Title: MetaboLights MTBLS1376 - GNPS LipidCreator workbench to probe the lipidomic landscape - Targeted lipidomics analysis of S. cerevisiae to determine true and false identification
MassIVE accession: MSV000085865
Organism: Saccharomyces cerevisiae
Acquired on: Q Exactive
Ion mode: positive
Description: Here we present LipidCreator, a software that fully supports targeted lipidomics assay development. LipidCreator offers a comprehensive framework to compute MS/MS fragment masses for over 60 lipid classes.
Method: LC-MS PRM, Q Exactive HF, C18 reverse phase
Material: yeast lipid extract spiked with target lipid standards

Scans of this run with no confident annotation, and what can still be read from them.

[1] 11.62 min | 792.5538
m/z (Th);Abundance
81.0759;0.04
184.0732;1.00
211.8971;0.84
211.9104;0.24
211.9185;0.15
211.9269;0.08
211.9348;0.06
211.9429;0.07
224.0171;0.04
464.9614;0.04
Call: Tentative composition C45H79NO8P+. This scan alone may not settle the call. Much of the strong signal is not assigned to this ion.

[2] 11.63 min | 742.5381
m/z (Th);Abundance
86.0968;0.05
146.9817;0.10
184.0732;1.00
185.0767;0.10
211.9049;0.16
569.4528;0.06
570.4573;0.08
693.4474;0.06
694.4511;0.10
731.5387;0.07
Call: Tentative composition C41H77NO8P+.
Peak assignments: 86.0968: C5H12N+; 184.0732: C5H15NO4P+

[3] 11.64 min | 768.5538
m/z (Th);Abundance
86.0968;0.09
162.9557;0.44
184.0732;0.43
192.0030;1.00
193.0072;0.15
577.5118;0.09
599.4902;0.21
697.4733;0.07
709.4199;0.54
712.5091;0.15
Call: Tentative composition C43H79NO8P+.

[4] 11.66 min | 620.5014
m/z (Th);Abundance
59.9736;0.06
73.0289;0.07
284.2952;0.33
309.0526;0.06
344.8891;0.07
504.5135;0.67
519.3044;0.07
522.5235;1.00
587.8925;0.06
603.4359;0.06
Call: Tentatively the lipid CerP 34:0;O2 (C34H70NO6P, [M+H]+). This scan alone may not settle the call.
Peak assignments: 73.0289: C3H5O2+; 284.2952: C18H38NO+; 522.5235: C34H68NO2+ (H3PO4 lost)

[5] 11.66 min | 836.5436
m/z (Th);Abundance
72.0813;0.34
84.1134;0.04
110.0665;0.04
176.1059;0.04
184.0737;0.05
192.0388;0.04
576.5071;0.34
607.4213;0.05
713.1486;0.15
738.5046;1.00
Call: Tentative composition C46H79NO10P+.

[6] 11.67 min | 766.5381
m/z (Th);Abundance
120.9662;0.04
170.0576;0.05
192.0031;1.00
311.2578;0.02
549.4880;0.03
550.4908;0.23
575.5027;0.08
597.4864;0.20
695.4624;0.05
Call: Tentative composition C43H77NO8P+.
Peak assignments: 170.0576: C4H13NO4P+; 575.5027: C37H67O4+ (C6H10NO4P lost); 597.4864: C32H70O7P+ (C11H7NO lost)

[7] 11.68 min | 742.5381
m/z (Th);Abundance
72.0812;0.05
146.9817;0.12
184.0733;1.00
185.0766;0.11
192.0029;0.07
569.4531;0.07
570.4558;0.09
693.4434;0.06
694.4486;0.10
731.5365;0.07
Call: Tentative composition C41H77NO8P+.
Peak assignments: 72.0812: C4H10N+; 184.0733: C5H15NO4P+; 569.4531: C30H66O7P+ (C11H11NO lost)

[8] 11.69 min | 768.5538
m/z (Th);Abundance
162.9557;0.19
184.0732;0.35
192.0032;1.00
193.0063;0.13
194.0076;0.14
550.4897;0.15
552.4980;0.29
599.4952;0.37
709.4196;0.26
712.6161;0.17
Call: Tentative composition C43H79NO8P+.
Peak assignments: 184.0732: C5H15NO4P+; 552.4980: C34H66NO4+
